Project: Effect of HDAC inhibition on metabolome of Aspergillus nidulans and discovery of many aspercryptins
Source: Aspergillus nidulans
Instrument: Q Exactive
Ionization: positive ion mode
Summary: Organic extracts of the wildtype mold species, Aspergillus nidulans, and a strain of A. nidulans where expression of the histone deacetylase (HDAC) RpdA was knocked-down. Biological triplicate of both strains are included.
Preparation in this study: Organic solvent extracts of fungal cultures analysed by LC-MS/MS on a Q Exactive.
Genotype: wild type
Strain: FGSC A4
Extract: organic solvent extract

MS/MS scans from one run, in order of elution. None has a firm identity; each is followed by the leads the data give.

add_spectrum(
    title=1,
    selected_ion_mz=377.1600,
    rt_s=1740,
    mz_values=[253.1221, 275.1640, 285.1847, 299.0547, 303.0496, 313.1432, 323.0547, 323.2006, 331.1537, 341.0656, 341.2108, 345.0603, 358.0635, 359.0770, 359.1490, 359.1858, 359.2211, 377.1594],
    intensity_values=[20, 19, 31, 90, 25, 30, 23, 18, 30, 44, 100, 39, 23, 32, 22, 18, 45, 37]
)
Composition C20H25O7+; not identified further. Some main peaks are unassigned, so the spectrum may be mixed.

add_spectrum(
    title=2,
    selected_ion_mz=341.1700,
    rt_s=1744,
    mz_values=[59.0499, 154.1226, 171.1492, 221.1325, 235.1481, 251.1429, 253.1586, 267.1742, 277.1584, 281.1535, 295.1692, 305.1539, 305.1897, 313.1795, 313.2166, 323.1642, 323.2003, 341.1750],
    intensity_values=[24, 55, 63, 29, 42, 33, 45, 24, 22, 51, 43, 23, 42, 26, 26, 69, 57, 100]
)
Low-mass fragments fit 59.0499 C3H7O+. Formula: undetermined. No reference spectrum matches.

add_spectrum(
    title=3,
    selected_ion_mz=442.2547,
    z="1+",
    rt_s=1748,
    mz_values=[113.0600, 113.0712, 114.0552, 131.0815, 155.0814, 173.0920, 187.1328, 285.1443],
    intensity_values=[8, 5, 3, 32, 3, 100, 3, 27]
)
Candidate ion formulas, none certain: C21H36N3O7+ 0.58. The first would be C21H35N3O7 as [M+H]+. Under C21H36N3O7+: main product ions: 285.1443 C13H21N2O5+, 173.0920 C7H13N2O3+, 131.0815 C5H11N2O2+, 113.0712 C5H9N2O+, 113.0600 C6H9O2+. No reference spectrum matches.
